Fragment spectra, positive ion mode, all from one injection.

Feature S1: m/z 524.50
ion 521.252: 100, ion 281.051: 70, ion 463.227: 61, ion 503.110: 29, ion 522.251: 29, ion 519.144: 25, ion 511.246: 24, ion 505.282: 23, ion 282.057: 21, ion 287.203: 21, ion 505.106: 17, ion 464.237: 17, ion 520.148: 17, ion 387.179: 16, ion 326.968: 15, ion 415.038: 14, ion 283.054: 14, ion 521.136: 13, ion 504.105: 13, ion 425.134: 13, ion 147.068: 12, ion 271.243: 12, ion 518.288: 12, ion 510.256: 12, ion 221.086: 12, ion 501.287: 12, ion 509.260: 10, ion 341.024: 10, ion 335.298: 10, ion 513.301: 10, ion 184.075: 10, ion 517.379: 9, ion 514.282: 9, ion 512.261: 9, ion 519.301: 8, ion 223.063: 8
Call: Reads as siloxane background ion. This scan alone may not settle the call. (p = 0.93). RT 877 s.

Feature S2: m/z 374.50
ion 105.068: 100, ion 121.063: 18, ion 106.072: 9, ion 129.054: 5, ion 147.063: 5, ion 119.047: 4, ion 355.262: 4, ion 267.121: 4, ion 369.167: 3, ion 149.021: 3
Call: Reads as siloxane background ion. This scan alone may not settle the call. (p = 0.93). RT 877 s.

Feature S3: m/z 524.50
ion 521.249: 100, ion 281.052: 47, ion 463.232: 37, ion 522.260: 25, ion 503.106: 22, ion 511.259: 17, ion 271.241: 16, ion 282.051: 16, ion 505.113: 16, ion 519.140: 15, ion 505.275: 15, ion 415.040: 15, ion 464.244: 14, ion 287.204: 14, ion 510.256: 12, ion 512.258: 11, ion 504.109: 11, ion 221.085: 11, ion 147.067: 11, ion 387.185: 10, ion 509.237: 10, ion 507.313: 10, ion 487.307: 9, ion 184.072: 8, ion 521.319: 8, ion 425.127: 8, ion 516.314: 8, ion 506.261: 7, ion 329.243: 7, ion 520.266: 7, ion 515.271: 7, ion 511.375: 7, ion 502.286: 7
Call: Reads as siloxane background ion. This scan alone may not settle the call. (p = 0.93). RT 877 s.

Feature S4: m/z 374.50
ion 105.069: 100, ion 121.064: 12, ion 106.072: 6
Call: Reads as siloxane background ion. This scan alone may not settle the call. (p = 0.93). RT 878 s.

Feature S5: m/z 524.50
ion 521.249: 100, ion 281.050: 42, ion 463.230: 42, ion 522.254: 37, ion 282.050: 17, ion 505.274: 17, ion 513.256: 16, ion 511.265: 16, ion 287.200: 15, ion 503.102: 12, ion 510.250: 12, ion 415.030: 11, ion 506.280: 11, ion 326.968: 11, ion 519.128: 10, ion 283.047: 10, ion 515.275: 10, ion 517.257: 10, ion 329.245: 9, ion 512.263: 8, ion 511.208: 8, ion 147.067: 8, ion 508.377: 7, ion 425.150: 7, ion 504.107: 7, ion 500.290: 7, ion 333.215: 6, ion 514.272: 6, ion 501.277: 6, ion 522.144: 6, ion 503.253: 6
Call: Reads as siloxane background ion. This scan alone may not settle the call. (p = 0.93). RT 878 s.

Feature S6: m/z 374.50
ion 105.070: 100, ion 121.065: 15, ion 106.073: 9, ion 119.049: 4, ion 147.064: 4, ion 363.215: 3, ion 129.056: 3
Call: Reads as siloxane background ion. This scan alone may not settle the call. (p = 0.93). RT 879 s.

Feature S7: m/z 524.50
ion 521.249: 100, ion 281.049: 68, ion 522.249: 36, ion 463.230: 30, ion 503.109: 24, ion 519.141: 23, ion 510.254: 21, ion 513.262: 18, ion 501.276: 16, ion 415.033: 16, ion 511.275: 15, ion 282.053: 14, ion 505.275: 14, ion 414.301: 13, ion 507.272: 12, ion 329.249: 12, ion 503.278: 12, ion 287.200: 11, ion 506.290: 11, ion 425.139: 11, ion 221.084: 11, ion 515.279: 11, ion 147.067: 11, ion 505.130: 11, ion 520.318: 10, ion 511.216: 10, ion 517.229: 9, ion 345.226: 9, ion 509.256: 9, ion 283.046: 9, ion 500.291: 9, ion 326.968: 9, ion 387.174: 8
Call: Reads as siloxane background ion. This scan alone may not settle the call. (p = 0.93). RT 879 s.

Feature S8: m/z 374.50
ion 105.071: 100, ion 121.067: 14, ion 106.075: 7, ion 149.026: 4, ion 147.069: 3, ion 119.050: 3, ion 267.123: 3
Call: Reads as siloxane background ion. This scan alone may not settle the call. (p = 0.93). RT 879 s.

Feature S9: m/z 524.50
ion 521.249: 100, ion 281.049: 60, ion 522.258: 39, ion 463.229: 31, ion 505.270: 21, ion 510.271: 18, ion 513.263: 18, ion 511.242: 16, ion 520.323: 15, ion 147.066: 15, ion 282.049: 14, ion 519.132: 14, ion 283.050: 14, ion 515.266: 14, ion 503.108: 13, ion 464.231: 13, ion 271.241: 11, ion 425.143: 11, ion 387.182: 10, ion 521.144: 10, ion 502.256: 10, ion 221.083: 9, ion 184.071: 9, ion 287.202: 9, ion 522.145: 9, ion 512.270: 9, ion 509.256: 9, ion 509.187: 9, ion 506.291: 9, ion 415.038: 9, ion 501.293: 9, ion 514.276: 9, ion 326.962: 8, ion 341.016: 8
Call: Reads as siloxane background ion. This scan alone may not settle the call. (p = 0.93). RT 879 s.

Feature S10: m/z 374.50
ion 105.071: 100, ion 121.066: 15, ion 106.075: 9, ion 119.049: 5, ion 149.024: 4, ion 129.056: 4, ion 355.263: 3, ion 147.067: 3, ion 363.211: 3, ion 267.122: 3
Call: Reads as siloxane background ion. This scan alone may not settle the call. (p = 0.93). RT 880 s.

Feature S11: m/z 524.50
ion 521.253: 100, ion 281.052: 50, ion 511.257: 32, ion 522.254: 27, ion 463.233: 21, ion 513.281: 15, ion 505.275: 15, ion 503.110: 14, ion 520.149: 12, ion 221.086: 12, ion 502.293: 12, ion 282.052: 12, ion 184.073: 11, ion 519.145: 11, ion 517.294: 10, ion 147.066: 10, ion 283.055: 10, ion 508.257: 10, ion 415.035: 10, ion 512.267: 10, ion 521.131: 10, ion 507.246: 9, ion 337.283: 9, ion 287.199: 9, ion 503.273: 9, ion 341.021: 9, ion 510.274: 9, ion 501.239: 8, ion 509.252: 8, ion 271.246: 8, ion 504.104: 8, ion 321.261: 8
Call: Reads as siloxane background ion. This scan alone may not settle the call. (p = 0.93). RT 880 s.

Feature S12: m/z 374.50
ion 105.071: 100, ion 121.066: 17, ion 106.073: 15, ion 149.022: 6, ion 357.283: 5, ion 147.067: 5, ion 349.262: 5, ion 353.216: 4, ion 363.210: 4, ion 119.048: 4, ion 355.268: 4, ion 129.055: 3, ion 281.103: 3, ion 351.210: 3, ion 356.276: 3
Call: Reads as siloxane background ion. This scan alone may not settle the call. (p = 0.93). RT 881 s.

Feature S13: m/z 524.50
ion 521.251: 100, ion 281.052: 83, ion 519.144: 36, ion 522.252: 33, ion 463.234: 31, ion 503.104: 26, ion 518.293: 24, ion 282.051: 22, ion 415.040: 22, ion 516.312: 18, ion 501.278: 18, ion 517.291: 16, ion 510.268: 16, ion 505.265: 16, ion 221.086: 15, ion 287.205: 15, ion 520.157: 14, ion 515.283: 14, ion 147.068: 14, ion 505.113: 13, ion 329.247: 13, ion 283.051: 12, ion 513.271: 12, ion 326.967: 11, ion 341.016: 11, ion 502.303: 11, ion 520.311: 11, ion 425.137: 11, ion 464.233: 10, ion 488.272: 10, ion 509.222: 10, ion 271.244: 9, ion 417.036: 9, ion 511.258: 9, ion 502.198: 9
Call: Reads as siloxane background ion. This scan alone may not settle the call. (p = 0.93). RT 881 s.

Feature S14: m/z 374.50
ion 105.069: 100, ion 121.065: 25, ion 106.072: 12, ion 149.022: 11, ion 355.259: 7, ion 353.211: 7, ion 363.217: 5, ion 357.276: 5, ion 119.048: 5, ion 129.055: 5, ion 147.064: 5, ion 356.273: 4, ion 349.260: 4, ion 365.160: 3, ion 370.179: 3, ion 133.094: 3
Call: Reads as siloxane background ion. This scan alone may not settle the call. (p = 0.93). RT 881 s.

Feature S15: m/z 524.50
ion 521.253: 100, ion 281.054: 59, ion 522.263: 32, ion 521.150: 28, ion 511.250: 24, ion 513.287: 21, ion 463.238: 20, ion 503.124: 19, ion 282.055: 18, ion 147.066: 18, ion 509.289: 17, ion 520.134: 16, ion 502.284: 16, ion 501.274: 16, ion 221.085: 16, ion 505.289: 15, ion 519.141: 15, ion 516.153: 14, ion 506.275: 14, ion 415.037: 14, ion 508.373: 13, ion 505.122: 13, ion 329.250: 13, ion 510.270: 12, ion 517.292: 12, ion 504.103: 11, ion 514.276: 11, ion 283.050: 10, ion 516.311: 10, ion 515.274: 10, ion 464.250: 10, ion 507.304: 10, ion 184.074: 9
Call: Reads as siloxane background ion. This scan alone may not settle the call. (p = 0.93). RT 881 s.

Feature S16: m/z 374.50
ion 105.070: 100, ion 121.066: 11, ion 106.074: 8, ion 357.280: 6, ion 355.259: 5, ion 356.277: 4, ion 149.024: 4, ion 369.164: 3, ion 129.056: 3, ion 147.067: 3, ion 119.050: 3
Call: Reads as siloxane background ion. This scan alone may not settle the call. (p = 0.93). RT 882 s.

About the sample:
Sample origin: Homo sapiens
Acquired on: TripleTOF 5600+
Study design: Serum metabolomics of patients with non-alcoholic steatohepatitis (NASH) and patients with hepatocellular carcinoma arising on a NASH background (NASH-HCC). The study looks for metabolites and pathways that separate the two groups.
This injection: material: serum; clinical group: NASH without carcinoma; method: SWATH positive mode
Project: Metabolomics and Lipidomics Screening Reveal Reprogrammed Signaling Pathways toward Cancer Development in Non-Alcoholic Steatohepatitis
Keywords: NASH, HCC, Cancer, Metabolomics
